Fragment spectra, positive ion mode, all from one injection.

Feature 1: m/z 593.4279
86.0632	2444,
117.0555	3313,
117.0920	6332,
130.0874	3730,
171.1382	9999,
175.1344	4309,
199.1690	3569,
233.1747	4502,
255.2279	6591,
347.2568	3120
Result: Fragments with one fitting formula: 171.1382 C10H19O2+. Formula: undetermined. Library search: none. It comes off at 522 s.

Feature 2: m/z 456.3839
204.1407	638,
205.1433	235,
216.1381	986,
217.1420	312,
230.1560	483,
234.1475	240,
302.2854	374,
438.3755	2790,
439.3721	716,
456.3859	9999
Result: Composition C30H50NO2+; not identified further. It comes off at 524 s.

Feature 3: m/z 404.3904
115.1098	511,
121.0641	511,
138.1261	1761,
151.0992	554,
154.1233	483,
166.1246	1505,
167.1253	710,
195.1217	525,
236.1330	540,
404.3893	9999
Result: Best ion formula, uncertain: C27H50NO+. A better scan would help confirm this. It comes off at 535 s.

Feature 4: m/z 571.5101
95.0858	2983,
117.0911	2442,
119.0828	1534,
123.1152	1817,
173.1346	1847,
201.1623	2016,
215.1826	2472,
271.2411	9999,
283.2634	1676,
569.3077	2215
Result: Fragments with one fitting formula: 117.0911 C6H13O2+, 95.0858 C7H11+. Formula: undetermined. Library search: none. It comes off at 552 s.

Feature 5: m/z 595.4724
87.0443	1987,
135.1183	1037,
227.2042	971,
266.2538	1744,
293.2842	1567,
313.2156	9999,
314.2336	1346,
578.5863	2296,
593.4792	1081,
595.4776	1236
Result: Composition C39H63O4+; not identified further. It comes off at 598 s.

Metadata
Species: Homo sapiens
Acquired on: maXis impact HD
Method: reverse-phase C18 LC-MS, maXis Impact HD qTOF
Extract: 90% ethanol-water
Material: stool (fecal swab)
Title: American Gut Phase 1 - Metabolomics
